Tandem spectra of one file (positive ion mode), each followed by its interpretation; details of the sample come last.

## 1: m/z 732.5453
117.0907	999	C6H13O2+
175.1324	388	C9H19O3+
115.0751	175	C6H11O2+
233.1744	144	C12H25O4+
184.0730	71
99.0802	63	C6H11O+
447.3472	51
101.0959	45	C6H13O+
270.3141	36
291.2158	32
97.0645	31
159.1376	21
Call: Likely PPG (12), CC(O)COC(C)COC(C)COC(C)COC(C)COC(C)COC(C)COC(C)COC(C)COC(C)COC(C)COC(C)CO (C36H74O13, [M+NH4]+). Class: Organooxygen compounds. RT = 9.8 min.
Chance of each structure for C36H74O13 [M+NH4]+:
  PPG (12), CC(O)COC(C)COC(C)COC(C)COC(C)COC(C)COC(C)COC(C)COC(C)COC(C)COC(C)COC(C)CO, p=89%
  not listed, p=11%

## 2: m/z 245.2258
245.2257	999	C18H29+ (precursor)
227.1423	360
185.1319	253
199.1471	209
189.0902	187
95.0854	186	C7H11+ (C11H18 lost)
143.0852	179
171.1163	179
157.1008	174
119.0852	168	C9H11+ (C9H18 lost)
189.1629	162	C14H21+ (C4H8 lost)
145.1012	156
109.1009	155	C8H13+ (C10H16 lost)
105.0694	147	C8H9+ (C10H20 lost)
133.1006	147
175.1476	145	C13H19+ (C5H10 lost)
91.0539	140	C7H7+ (C11H22 lost)
159.1164	125	C12H15+ (C6H14 lost)
Call: Best ion formula, uncertain: C18H29+. RT = 9.7 min

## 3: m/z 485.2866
313.2723	999	C19H37O3+ (C3H9O6P lost)
95.0853	164	C7H11+
109.1009	123	C8H13+
81.0696	98	C6H9+
85.1010	86	C6H13+
107.0852	82	C8H11+
145.1009	65
83.0854	62	C6H11+
123.1167	60	C9H15+
159.1165	55	C12H15+
93.0696	54	C7H9+
121.1008	51
85.0645	48	C5H9O+
119.0853	48	C9H11+
105.0697	47	C8H9+
467.3138	46
123.0800	44	C8H11O+
399.2698	44
Call: Probably LPG 16:0, C22H45O9P, as [M+H]+. RT = 10.4 min

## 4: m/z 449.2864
449.2865	999	C24H42NaO6+ (precursor)
187.0571	428	C6H12NaO5+
83.0490	317	C5H7O+
349.2477	267
431.2892	264
95.0852	62	C7H11+
331.2366	51
277.2271	45
81.0697	43	C6H9+
133.1009	42
107.0852	41	C8H11+
278.2101	41
119.0852	39	C9H11+
105.0696	38	C8H9+
260.2001	36
121.1007	35
243.1733	34	C17H23O+
296.2206	33
Call: Best ion formula, uncertain: C24H42NaO6+. This ion alone may not settle the call. RT = 9.7 min

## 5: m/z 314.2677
279.2306	999	C18H31O2+ (H2O + NH3 lost)
249.2205	645	C17H29O+ (CH7NO2 lost)
231.2102	334	C17H27+ (CH9NO3 lost)
261.2205	247	C18H29O+ (2 H2O + NH3 lost)
95.0853	239	C7H11+
123.1164	197	C9H15+ (C9H21NO3 lost)
109.1009	153	C8H13+
135.1161	140	C10H15+ (C8H21NO3 lost)
243.2101	139	C18H27+ (H9NO3 lost)
149.1321	115	C11H17+ (C7H19NO3 lost)
81.0698	108	C6H9+
121.1010	102
161.1317	97	C12H17+ (C6H19NO3 lost)
107.0852	90	C8H11+
93.0696	89	C7H9+
119.0855	87	C9H11+ (C9H25NO3 lost)
133.1010	86
139.1116	83	C9H15O+ (C9H21NO2 lost)
Call: C18H36NO3+; most likely C18H32O3 as [M+NH4]+. No structure assigned. RT = 9.8 min

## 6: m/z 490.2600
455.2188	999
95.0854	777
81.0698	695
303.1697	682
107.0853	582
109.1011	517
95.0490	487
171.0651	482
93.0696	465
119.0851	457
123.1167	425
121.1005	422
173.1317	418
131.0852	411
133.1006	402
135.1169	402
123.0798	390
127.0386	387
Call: Low-mass fragments fit 173.1317 C13H17+, 135.1169 C10H15+, 131.0852 C10H11+, 127.0386 C6H7O3+, 123.1167 C9H15+, 123.0798 C8H11O+, 119.0851 C9H11+, 109.1011 C8H13+, 107.0853 C8H11+, 95.0854 C7H11+, 95.0490 C6H7O+, 93.0696 C7H9+, 81.0698 C6H9+. RT = 9.9 min

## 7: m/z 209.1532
209.1528	999	C13H21O2+ (precursor)
84.9596	122
107.0851	81	C8H11+ (C5H10O2 lost)
149.0960	73	C10H13O+ (C3H8O lost)
93.0695	71	C7H9+ (C6H12O2 lost)
109.1007	71	C8H13+ (C5H8O2 lost)
133.1003	63
95.0853	62	C7H11+ (C6H10O2 lost)
191.1060	58
81.0697	57	C6H9+ (C7H12O2 lost)
163.1107	57	C11H15O+ (C2H6O lost)
149.1319	56	C11H17+ (C2H4O2 lost)
121.1007	54
173.1317	53	C13H17+ (2 H2O lost)
135.0798	50	C9H11O+ (C4H10O lost)
191.1427	50	C13H19O+ (H2O lost)
153.0901	47	C9H13O2+ (C4H8 lost)
109.0643	43	C7H9O+ (C6H12O lost)
Call: Ion formula C13H21O2+; adduct and structure open. RT = 10.1 min

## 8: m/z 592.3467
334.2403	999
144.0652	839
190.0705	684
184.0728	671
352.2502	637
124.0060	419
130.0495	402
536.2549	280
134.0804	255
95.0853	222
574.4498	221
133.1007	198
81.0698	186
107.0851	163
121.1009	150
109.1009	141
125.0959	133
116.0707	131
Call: Low-mass fragments fit 144.0652 C6H10NO3+, 134.0804 C5H12NO3+, 130.0495 C5H8NO3+, 125.0959 C8H13O+, 116.0707 C5H10NO2+, 109.1009 C8H13+, 107.0851 C8H11+, 95.0853 C7H11+, 81.0698 C6H9+. RT = 10.0 min

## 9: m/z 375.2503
313.2124	999	C19H30NaO2+ (C2H6O2 lost)
331.2232	988	C19H32NaO3+ (C2H4O lost)
375.2516	886	C21H36NaO4+ (precursor)
273.1816	172	C16H26NaO2+ (C5H10O2 lost)
357.2031	152
107.0851	73	C8H11+
95.0853	66	C7H11+
109.1009	61	C8H13+
121.1009	60
81.0697	57	C6H9+
119.0854	56	C9H11+
133.1007	50
159.1167	47	C12H15+
109.0648	45	C7H9O+
93.0697	44	C7H9+
145.1009	43
105.0697	42	C8H9+
149.0958	36
Call: C21H36NaO4+; most likely C21H36O4 as [M+Na]+. No structure assigned. This ion alone may not settle the call. RT = 9.8 min

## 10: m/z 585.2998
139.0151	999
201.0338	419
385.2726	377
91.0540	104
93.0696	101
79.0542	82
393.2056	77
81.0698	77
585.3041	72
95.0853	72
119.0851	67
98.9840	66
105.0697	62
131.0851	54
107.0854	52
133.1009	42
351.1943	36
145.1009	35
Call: Low-mass fragments fit 131.0851 C10H11+, 119.0851 C9H11+, 107.0854 C8H11+, 105.0697 C8H9+, 95.0853 C7H11+, 93.0696 C7H9+, 91.0540 C7H7+, 81.0698 C6H9+, 79.0542 C6H7+. RT = 9.9 min

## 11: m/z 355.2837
95.0852	999	C7H11+
81.0698	999	C6H9+
263.2360	781	C18H31O+ (C3H8O3 lost)
245.2255	765	C18H29+ (C3H10O4 lost)
109.1008	659	C8H13+
121.1008	457
337.2729	428	C21H37O3+ (H2O lost)
161.1320	355	C12H17+ (C9H22O4 lost)
123.1164	345	C9H15+
133.1007	339
107.0852	330	C8H11+
135.1163	319	C10H15+
93.0696	316	C7H9+
83.0854	302	C6H11+
147.1164	287	C11H15+
149.1320	278	C11H17+
163.1475	268	C12H19+ (C9H20O4 lost)
175.1477	266	C13H19+ (C8H20O4 lost)
Call: C21H39O4+; most likely C21H38O4 as [M+H]+. No structure assigned. RT = 10.1 min

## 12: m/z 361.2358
361.2352	999	C22H33O4+ (precursor)
317.2082	245
119.0851	204	C9H11+
107.0851	173	C8H11+
320.2265	171
95.0853	169	C7H11+
343.2227	167
109.1009	162	C8H13+
329.1734	161
121.1007	150
133.1008	142
343.1886	140
105.0696	130	C8H9+
93.0697	124	C7H9+
81.0699	123	C6H9+
131.0852	118	C10H11+
157.1011	116	C12H13+
231.1372	107	C15H19O2+ (C7H14O2 lost)
Call: Ion formula C22H33O4+; adduct and structure open. RT = 9.8 min

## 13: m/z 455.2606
107.0853	999	C8H11+
95.0852	946	C7H11+
81.0698	832	C6H9+
109.1010	790	C8H13+
121.1009	672
133.1009	665
119.0851	652	C9H11+
145.1006	642
159.1164	606	C12H15+
105.0696	564	C8H9+
93.0697	554	C7H9+
123.1163	476	C9H15+
161.1320	461	C12H17+
123.0800	439	C8H11O+
147.1161	426	C11H15+
157.1009	412	C12H13+
97.1010	393	C7H13+
83.0853	388	C6H11+
Call: C22H40NaO8+; most likely C22H40O8 as [M+Na]+. No structure assigned. This scan alone may not settle the call. RT = 10.3 min

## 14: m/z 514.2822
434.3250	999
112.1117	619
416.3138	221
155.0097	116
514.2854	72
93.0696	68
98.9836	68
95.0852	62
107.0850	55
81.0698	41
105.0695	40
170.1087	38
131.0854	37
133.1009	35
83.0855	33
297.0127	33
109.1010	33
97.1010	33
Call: Neutral losses: SO3 to 434.3250. Low-mass fragments fit 112.1117 C7H14N+, 107.0850 C8H11+, 95.0852 C7H11+, 93.0696 C7H9+. RT = 10.0 min

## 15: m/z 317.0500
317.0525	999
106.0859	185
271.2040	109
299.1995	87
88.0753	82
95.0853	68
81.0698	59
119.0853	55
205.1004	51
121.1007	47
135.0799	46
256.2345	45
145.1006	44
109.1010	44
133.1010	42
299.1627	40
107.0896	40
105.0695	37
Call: Low-mass fragments fit 109.1010 C8H13+, 106.0859 C4H12NO2+, 105.0695 C8H9+, 95.0853 C7H11+, 88.0753 C4H10NO+, 81.0698 C6H9+. RT = 10.3 min

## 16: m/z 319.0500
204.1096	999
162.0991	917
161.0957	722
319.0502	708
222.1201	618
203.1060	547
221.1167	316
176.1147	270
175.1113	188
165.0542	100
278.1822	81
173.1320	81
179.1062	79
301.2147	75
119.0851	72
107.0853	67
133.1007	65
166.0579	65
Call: Low-mass fragments fit 107.0853 C8H11+. RT = 10.3 min

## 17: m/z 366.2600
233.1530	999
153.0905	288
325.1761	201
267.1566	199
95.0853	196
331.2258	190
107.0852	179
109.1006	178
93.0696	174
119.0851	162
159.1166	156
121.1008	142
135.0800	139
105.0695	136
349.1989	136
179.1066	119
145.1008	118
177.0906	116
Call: Ranked ion formulas (unconfirmed): C16H36N3O6+ (85% of fragment height). Low-mass fragments fit 159.1166 C12H15+, 135.0800 C9H11O+, 119.0851 C9H11+, 109.1006 C8H13+, 107.0852 C8H11+, 105.0695 C8H9+, 95.0853 C7H11+, 93.0696 C7H9+. RT = 10.0 min

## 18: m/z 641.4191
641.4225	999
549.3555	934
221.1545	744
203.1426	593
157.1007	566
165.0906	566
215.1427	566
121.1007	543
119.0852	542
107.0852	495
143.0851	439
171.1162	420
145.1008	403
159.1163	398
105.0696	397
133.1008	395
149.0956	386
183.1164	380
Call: Low-mass fragments fit 171.1162 C13H15+, 159.1163 C12H15+, 157.1007 C12H13+, 149.0956 C10H13O+, 143.0851 C11H11+, 119.0852 C9H11+, 107.0852 C8H11+, 105.0696 C8H9+. RT = 10.4 min

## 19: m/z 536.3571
104.1067	999	C5H14NO+
536.3571	844	C30H50NO7+ (precursor)
132.1015	231	C6H14NO2+
178.1069	67	C7H16NO4+
86.0963	40	C5H12N+
95.0853	23
109.1010	22
107.0852	20
121.1008	20
Call: Ion formula C30H50NO7+; adduct and structure open. This scan alone may not settle the call. RT = 9.9 min

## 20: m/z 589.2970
461.2426	999
107.0851	982	C8H11+
93.0698	470	C7H9+
413.2143	467
85.0647	438	C5H9O+
119.0854	428	C9H11+
133.1008	414
109.1012	408	C8H13+
81.0700	382	C6H9+
145.1012	381
149.0959	372	C10H13O+
95.0487	370	C6H7O+
109.0642	361	C7H9O+
151.1112	358	C10H15O+
123.0801	355	C8H11O+
121.1008	335
553.3154	325
171.1166	309	C13H15+
Call: C30H46NaO10+; most likely C30H46O10 as [M+Na]+. No structure assigned. This ion alone may not settle the call. RT = 10.0 min

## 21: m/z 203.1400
203.1422	999	C14H19O+ (precursor)
185.1317	300	C14H17+ (H2O lost)
170.1083	114	C13H14+•
161.0955	66	C11H13O+ (C3H6 lost)
157.1007	56	C12H13+ (C2H6O lost)
119.0851	28	C9H11+ (C5H8O lost)
161.1318	26	C12H17+ (C2H2O lost)
175.1111	16	C12H15O+ (C2H4 lost)
143.0849	11
159.1163	11
145.1005	9
156.0926	8
155.0846	6
133.1005	6
Call: C14H19O+; most likely C14H18O as [M+H]+. No structure assigned. RT = 10.4 min

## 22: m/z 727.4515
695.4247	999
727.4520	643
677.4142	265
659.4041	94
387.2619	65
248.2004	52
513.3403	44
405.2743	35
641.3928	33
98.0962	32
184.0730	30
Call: Ranked ion formulas (unconfirmed): C41H63N2O9+ (92% of fragment height). Neutral losses: CH4O to 695.4247. RT = 9.9 min

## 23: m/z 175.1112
175.1111	999	C12H15O+ (precursor)
88.0213	197
130.0317	191
119.0851	146	C9H11+ (C3H4O lost)
147.0802	140	C10H11O+ (C2H4 lost)
160.0878	137	C11H12O+•
105.0697	110	C8H9+ (C4H6O lost)
133.1008	94
147.1163	87	C11H15+ (CO lost)
157.1001	67	C12H13+ (H2O lost)
142.0777	62	C11H10+•
133.0643	59	C9H9O+ (C3H6 lost)
121.0644	47	C8H9O+ (C4H6 lost)
146.0723	33	C10H10O+•
135.0798	19	C9H11O+ (C3H4 lost)
91.0540	17	C7H7+ (C5H8O lost)
151.9377	17
129.0697	16	C10H9+ (C2H6O lost)
Call: Ion formula C12H15O+; adduct and structure open. RT = 10.4 min

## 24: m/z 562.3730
104.1067	999	C5H14NO+
562.3725	698	C32H52NO7+ (precursor)
132.1015	205	C6H14NO2+
178.1069	55	C7H16NO4+
86.0962	46	C5H12N+
Call: Tentatively LDGCC 22:6, CCC=CCC=CCC=CCC=CCC=CCC=CCCC(=O)OCC(O)COC(OCC[N+](C)(C)C)C(=O)[O-] or a related isomer (C32H51NO7, [M+H]+). RT = 10.1 min.
Chance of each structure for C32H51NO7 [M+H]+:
  LDGCC 22:6, CCC=CCC=CCC=CCC=CCC=CCC=CCCC(=O)OCC(O)COC(OCC[N+](C)(C)C)C(=O)[O-], p=66%
  CCC=CCC=CCC=CCC=CCC=CCC=CCCC(=O)OC(CO)COC(OCC[N+](C)(C)C)C(=O)[O-] (in silico), p=3%
  not listed, p=31%

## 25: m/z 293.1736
237.1113	999	C13H17O4+ (C4H8 lost)
209.1165	474	C12H17O3+ (C5H8O lost)
181.0488	389	C9H9O4+ (C8H16 lost)
153.0541	140	C8H9O3+ (C9H16O lost)
111.0437	98	C6H7O2+ (C11H18O2 lost)
191.1059	84	C12H15O2+ (C5H10O2 lost)
219.1009	83	C13H15O3+ (C4H10O lost)
195.1008	58	C11H15O3+ (C6H10O lost)
163.0384	54	C9H7O3+ (C8H18O lost)
293.1730	35	C17H25O4+ (precursor)
125.0592	28
181.1214	27
135.0435	24
139.0384	24
111.0800	21
Call: C17H25O4+; most likely C17H24O4 as [M+H]+. No structure assigned. RT = 10.0 min
